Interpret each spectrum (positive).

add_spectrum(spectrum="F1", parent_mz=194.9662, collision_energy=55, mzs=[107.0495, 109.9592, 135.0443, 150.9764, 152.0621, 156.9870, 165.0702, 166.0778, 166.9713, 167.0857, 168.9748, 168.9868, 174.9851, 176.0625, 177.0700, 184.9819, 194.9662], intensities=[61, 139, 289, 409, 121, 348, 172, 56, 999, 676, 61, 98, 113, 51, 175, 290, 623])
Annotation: Mass differences fit CO to 166.9713, CO2 to 150.9764. RT 1119 s.

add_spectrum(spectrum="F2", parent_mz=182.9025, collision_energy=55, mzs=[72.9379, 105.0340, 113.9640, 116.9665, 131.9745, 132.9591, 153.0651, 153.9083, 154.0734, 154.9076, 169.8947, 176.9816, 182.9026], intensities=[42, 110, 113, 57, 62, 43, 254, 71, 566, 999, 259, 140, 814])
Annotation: Likely inorganic or metal-containing ion. Confidence 0.80. The spectrum may be mixed. RT 1119 s.

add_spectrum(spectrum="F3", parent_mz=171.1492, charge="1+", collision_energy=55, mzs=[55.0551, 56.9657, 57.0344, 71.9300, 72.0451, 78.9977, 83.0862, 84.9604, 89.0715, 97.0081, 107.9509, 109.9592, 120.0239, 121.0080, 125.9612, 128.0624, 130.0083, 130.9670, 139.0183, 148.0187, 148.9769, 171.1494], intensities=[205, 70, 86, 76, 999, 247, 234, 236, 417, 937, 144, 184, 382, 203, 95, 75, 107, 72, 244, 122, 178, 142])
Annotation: Ion C9H19N2O+, likely [M+H]+ of C9H18N2O; structure open. Some main peaks are unassigned, so the spectrum may be mixed. The spectrum may be mixed. RT 1120 s.

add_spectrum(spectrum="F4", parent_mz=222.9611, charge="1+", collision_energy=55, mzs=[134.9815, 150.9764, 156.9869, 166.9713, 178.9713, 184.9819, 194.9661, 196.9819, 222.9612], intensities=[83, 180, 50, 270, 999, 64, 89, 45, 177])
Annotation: Likely inorganic or metal-containing ion. Confidence 0.80. RT 1120 s.

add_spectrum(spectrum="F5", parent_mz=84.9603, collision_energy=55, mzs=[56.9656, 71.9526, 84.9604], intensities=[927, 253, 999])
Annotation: Likely inorganic or metal-containing ion. Confidence 0.80. RT 1120 s.

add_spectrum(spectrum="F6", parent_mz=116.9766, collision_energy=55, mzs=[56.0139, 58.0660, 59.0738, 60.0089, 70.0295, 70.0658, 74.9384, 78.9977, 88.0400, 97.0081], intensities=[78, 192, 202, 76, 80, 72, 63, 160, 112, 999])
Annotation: Not annotated. RT 1120 s.

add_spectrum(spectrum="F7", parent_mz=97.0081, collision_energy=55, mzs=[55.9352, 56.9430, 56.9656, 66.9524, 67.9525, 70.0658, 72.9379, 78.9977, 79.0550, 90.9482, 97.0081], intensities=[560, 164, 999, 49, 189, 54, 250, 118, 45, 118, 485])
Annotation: Likely inorganic or metal-containing ion. Confidence 0.80. RT 1121 s.

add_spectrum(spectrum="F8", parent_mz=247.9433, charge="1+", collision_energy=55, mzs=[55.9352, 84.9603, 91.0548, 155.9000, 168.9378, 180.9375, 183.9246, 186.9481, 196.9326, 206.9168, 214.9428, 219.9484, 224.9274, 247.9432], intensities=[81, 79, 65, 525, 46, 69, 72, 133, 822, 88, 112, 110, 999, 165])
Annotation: Likely inorganic or metal-containing ion. Confidence 0.80. RT 1122 s.

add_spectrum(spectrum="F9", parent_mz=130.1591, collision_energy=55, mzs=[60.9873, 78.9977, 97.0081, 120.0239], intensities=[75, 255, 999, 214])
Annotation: Best ion formula, uncertain: C8H20N+. Some main peaks are unassigned, so the spectrum may be mixed. The spectrum may be mixed. RT 1122 s.

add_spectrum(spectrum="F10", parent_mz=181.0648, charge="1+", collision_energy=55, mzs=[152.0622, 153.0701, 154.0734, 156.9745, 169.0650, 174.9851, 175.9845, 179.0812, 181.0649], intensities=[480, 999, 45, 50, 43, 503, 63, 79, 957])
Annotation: Mass differences fit CO to 153.0701. Ion C13H9O+, likely [M+H]+ of C13H8O; structure open. Confidence 0.83. RT 1122 s.
Possible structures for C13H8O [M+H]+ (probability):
  Fluorenone, O=C1c2ccccc2-c2ccccc21, p=0.40
  Phenalen-1-one, O=C1C=Cc2cccc3cccc1c23, p=0.06
  not listed, p=0.54

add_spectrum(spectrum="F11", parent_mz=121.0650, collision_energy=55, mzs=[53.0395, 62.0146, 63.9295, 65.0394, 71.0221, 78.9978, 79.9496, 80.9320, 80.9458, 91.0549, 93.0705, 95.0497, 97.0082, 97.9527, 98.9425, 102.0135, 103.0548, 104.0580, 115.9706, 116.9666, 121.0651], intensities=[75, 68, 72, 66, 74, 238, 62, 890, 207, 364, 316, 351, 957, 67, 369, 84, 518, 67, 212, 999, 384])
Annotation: Mass differences fit H2O to 103.0548, CO to 93.0705, CH2O to 91.0549. Composition C8H9O+; not identified further. Some main peaks are unassigned, so the spectrum may be mixed. RT 1122 s.

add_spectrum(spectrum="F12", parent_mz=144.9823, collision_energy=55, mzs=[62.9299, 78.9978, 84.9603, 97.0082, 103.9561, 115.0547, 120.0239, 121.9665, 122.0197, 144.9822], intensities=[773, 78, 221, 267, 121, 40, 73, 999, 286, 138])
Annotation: Likely inorganic or metal-containing ion. Confidence 0.80. RT 1123 s.

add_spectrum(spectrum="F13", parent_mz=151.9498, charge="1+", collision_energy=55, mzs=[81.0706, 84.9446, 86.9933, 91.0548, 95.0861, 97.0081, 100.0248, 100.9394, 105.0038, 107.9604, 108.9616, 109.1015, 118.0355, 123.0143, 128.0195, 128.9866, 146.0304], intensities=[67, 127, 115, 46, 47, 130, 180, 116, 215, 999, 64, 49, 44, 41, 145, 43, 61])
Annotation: Mass differences fit CO2 to 107.9604. RT 1123 s.

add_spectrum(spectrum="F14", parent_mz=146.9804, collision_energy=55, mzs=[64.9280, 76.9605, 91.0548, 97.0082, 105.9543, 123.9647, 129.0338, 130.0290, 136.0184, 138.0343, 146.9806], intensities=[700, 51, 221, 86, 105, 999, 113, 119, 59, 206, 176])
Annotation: Likely inorganic or metal-containing ion. Confidence 0.80. RT 1123 s.

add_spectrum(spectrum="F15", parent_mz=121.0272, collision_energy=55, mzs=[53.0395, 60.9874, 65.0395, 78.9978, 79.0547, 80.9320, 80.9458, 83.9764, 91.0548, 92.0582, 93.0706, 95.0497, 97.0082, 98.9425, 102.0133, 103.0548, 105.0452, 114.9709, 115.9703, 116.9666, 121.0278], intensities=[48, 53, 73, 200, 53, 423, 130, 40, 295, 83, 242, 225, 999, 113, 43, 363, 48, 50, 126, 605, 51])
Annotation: Unassigned. The spectrum may be mixed. RT 1124 s.

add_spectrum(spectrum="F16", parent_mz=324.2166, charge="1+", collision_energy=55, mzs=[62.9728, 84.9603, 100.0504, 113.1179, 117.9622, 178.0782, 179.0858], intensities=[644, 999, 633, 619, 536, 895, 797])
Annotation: Best ion formula, uncertain: C18H30NO4+. A better scan would help confirm this. Some main peaks are unassigned, so the spectrum may be mixed. RT 1125 s.

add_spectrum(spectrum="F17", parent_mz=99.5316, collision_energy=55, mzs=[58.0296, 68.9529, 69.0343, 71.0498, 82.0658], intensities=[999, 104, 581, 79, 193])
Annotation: No annotation. The spectrum may be mixed. RT 1125 s.

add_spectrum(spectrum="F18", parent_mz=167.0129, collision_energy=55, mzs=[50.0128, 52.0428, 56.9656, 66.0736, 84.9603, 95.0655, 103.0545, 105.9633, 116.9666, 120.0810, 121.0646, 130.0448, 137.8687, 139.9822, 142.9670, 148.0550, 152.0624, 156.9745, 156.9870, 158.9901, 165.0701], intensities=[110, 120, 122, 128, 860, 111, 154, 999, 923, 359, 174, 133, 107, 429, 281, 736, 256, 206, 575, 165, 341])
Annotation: Likely inorganic or metal-containing ion. Confidence 0.80. RT 1125 s.

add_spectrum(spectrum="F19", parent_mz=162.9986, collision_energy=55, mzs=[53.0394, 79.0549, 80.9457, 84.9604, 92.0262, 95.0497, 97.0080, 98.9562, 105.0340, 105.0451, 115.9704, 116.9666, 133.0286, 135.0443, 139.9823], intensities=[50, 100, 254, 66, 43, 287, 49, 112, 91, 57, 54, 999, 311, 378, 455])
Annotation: No confident match or formula. The spectrum may be mixed. RT 1126 s.

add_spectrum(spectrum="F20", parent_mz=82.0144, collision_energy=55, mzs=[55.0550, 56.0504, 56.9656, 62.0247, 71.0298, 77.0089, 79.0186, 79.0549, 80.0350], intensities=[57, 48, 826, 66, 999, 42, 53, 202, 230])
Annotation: No annotation. The spectrum may be mixed. RT 1126 s.

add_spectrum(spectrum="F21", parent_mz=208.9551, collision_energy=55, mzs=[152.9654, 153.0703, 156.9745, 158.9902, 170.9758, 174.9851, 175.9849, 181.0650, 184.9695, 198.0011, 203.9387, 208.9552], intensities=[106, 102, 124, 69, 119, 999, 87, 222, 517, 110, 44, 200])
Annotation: Likely inorganic or metal-containing ion. Confidence 0.80. RT 1126 s.

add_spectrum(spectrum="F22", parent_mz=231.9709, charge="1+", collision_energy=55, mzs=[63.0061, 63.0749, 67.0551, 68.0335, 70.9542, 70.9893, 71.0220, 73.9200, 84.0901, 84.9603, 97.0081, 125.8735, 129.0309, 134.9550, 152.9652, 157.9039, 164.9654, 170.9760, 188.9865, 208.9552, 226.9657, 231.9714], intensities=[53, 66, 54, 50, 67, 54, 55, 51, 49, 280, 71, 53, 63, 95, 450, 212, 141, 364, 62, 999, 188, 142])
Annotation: Likely inorganic or metal-containing ion. Confidence 0.80. RT 1126 s.

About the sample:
Source: Bacteroides fragilis
Mass spectrometer: Thermo Q-Exactive HF
Material: microbial cells
Time: 24 h
Method: Fmoc-derivatization-LC-HRMS
Strain: ATCC 25285
Treatment: 13C-labelled inulin tracer
Sample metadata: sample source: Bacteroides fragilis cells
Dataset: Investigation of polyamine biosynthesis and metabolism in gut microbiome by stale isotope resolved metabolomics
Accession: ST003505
